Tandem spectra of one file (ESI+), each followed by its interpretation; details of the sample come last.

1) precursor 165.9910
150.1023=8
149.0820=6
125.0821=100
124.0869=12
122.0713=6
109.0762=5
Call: No formula scored well. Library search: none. Elutes at 478 s.

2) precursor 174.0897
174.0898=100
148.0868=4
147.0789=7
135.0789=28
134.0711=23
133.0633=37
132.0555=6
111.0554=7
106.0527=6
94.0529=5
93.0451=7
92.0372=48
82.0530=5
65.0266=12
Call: Mass differences fit HCN to 147.0789. Low-mass fragments fit 134.0711 C7H8N3+, 132.0555 C7H6N3+. No formula scored well. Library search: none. Elutes at 469 s.

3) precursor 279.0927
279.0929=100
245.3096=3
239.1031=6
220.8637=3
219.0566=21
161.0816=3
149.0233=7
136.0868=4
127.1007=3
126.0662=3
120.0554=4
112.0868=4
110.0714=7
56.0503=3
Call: The ion is C18H16OP+. This scan alone may not settle the call. Elutes at 462 s.

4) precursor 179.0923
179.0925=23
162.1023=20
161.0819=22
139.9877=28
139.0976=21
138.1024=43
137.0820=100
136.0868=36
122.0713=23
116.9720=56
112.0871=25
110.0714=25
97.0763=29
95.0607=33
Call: Mass differences fit H2O to 161.0819, C2H2O to 137.0820, HNCO to 136.0868. Ion C8H11N4O+, likely [M+H]+ of C8H10N4O; structure open. (p = 0.83). Elutes at 480 s.

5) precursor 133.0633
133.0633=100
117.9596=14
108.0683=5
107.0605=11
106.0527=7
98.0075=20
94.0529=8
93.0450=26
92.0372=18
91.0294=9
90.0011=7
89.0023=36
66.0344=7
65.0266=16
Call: Mass differences fit HCN to 106.0527. Low-mass fragments fit 93.0450 C5H5N2+, 91.0294 C5H3N2+. No formula scored well. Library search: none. Elutes at 482 s.

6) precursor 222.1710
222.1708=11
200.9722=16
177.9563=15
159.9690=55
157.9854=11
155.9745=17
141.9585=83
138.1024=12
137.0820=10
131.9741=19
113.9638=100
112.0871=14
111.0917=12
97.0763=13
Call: Best ion formula, uncertain: C11H20N5+. This spectrum alone may not be enough to confirm it. Some main peaks are unassigned, so the spectrum may be mixed. Elutes at 473 s.

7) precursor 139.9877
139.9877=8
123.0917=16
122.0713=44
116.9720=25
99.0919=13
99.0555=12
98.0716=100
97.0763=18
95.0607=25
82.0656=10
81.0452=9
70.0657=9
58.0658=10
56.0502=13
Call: Likely inorganic or metal-containing ion. This scan alone may not settle the call. (p = 0.78). Elutes at 453 s.

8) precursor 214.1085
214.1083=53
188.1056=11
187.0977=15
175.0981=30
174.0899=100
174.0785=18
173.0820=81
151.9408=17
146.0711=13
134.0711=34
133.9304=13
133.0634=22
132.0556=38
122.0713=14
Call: Mass differences fit HCN to 187.0977. The ion is C11H12N5+. This scan alone may not settle the call. (p = 0.94). Elutes at 471 s.

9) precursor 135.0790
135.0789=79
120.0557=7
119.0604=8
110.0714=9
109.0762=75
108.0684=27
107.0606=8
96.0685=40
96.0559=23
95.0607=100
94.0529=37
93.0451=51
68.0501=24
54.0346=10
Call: Mass differences fit HCN to 108.0684. Low-mass fragments fit 96.0559 C4H6N3+, 95.0607 C5H7N2+, 93.0451 C5H5N2+. No formula scored well. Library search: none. Elutes at 458 s.

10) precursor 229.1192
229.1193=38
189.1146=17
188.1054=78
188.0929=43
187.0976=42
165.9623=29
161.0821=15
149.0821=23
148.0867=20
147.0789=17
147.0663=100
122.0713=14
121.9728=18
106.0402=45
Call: Best ion formula, uncertain: C11H13N6+. This spectrum alone may not be enough to confirm it. (p = 0.68). Elutes at 478 s.

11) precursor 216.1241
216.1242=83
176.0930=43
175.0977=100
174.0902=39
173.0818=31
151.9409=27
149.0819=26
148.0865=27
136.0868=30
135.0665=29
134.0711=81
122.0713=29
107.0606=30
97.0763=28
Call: The ion is C11H14N5+. This scan alone may not settle the call. (p = 0.94). Elutes at 482 s.

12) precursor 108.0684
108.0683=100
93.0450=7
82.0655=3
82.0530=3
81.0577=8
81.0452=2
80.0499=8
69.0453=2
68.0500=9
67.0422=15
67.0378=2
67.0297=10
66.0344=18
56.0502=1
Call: Mass differences fit HCN to 81.0577. Low-mass fragments fit 93.0450 C5H5N2+, 81.0452 C4H5N2+, 80.0499 C5H6N+. No formula scored well. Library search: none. Elutes at 465 s.

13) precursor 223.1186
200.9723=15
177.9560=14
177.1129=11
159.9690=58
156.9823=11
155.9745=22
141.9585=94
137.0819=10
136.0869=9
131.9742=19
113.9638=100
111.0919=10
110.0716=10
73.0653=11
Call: Mass differences fit CH2O2 to 177.1129. Low-mass fragments fit 137.0819 C6H9N4+, 111.0919 C6H11N2+, 110.0716 C5H8N3+. No formula scored well. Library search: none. Elutes at 467 s.

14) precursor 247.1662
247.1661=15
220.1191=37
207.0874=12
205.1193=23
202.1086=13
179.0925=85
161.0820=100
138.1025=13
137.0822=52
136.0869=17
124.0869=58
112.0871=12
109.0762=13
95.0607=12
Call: Mass differences fit C3H6 to 205.1193, C2H7N to 202.1086. Best ion formula, uncertain: C12H19N6+. This ion alone may not settle the call. (p = 0.86). Elutes at 457 s.

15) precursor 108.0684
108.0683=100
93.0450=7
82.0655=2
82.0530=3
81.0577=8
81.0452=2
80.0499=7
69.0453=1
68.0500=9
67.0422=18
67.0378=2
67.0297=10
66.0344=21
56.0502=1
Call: Mass differences fit HCN to 81.0577. Low-mass fragments fit 93.0450 C5H5N2+, 81.0452 C4H5N2+, 80.0499 C5H6N+. No formula scored well. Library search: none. Elutes at 486 s.

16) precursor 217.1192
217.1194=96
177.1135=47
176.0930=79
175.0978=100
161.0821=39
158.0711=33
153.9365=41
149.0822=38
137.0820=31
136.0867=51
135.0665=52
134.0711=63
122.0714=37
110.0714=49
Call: The ion is C10H13N6+. This scan alone may not settle the call. (p = 0.95). Elutes at 467 s.

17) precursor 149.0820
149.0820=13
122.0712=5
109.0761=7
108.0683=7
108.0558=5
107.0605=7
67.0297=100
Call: Ion C7H9N4+, likely [M+H]+ of C7H8N4; structure open. (p = 0.80). Elutes at 460 s.
Chance of each structure for C7H8N4 [M+H]+: (2,6-dimethylpyrimidin-4-yl)cyanamide, Cc1cc(NC#N)nc(C)n1: 23% | (4,6-Dimethylpyrimidin-2-yl)cyanamide, Cc1cc(C)nc(NC#N)n1: 14% | 5,7-dimethyl-[1,2,4]triazolo[1,5-a]pyrimidine, Cc1cc(C)n2ncnc2n1: 10% | other: 53%

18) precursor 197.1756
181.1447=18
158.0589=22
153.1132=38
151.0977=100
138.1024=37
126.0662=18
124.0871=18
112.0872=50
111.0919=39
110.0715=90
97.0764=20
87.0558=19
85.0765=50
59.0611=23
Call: Mass differences fit C3H9N to 138.1024. Best ion formula, uncertain: C10H21N4+. This ion alone may not settle the call. (p = 0.86). Elutes at 467 s.

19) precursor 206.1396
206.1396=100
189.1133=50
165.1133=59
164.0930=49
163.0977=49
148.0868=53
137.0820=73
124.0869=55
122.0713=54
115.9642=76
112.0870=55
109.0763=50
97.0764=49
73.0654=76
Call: Mass differences fit NH3 to 189.1133, C3H6 to 164.0930. Best ion formula, uncertain: C10H16N5+. (p = 0.68). Elutes at 464 s.

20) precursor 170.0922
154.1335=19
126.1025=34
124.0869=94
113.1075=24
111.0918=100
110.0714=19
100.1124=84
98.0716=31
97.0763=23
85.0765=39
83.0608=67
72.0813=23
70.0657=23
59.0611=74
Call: Mass differences fit CO2 to 126.1025, CH2O2 to 124.0869, C2H4O2 to 110.0714. Ion C7H12N3O2+, likely [M+H]+ of C7H11N3O2; structure open. (p = 0.80). Elutes at 456 s.
Chance of each structure: 1-Methyl-L-histidine, Cn1cnc(CC(N)C(=O)O)c1 as [M+H]+: 6% | 3-methylhistidine, C[n+]1c[nH]cc1CC(N)C(=O)O as [M+H]+: 6% | 2-(1H-imidazol-5-ylmethylamino)propanoic acid, CC(NCc1cnc[nH]1)C(=O)O as [M+H]+: 4% | other: 84%

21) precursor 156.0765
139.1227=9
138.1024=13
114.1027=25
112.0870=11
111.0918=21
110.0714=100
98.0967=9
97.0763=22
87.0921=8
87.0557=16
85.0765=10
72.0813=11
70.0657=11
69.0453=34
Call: Mass differences fit CO2 to 112.0870, CH2O2 to 110.0714. [M+H]+ of C6H9N3O2; best candidate, uncertain: histidine, NC(Cc1c[nH]cn1)C(=O)O. (p = 0.63). Elutes at 468 s.
Chance of each structure for C6H9N3O2 [M+H]+: histidine, NC(Cc1c[nH]cn1)C(=O)O: 63% | other: 37%

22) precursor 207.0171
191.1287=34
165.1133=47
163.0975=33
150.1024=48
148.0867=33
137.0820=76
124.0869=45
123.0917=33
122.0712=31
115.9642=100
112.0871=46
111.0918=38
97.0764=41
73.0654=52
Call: No formula scored well. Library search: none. Elutes at 472 s.

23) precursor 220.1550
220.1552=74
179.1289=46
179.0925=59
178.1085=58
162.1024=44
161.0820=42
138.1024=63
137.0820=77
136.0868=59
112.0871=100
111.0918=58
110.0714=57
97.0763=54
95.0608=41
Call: Mass differences fit C3H6 to 178.1085, C3H9N to 161.0820. Best ion formula, uncertain: C11H18N5+. (p = 0.52). Elutes at 462 s.

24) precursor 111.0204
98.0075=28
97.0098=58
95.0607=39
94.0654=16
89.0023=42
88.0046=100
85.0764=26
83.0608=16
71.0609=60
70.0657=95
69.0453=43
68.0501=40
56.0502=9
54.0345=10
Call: No formula scored well. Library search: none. Elutes at 476 s.

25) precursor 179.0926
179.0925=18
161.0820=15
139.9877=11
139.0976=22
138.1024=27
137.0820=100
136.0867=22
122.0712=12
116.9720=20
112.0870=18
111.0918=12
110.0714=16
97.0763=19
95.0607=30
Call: Mass differences fit H2O to 161.0820, C2H2O to 137.0820, HNCO to 136.0867. Ion C8H11N4O+, likely [M+H]+ of C8H10N4O; structure open. (p = 0.83). Elutes at 458 s.

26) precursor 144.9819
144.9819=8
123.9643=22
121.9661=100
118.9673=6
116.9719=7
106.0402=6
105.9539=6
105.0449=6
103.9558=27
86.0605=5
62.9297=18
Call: Likely inorganic or metal-containing ion. (p = 0.80). Elutes at 487 s.

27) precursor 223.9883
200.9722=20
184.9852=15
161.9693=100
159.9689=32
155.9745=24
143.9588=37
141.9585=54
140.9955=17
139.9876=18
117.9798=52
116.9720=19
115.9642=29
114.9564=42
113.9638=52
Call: Likely inorganic or metal-containing ion. (p = 0.80). Elutes at 455 s.

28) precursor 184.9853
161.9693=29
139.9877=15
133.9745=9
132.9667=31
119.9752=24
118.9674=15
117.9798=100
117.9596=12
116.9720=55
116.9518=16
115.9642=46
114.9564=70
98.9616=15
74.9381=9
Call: Likely inorganic or metal-containing ion. (p = 0.80). Elutes at 466 s.

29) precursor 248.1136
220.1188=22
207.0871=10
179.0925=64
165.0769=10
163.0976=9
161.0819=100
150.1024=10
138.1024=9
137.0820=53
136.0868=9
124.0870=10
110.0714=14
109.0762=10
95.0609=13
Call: Mass differences fit CO to 220.1188. Low-mass fragments fit 161.0819 C8H9N4+, 137.0820 C6H9N4+, 110.0714 C5H8N3+. Ranked ion formulas (unconfirmed): C11H14N5O2+ (score 0.58, explains 88%). The first would be C11H13N5O2 as [M+H]+. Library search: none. Elutes at 465 s.

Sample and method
Organism: Homo sapiens
Instrument: Q Exactive
Material: blood plasma
Dataset: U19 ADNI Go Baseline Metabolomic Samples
Keywords: plasma
MassIVE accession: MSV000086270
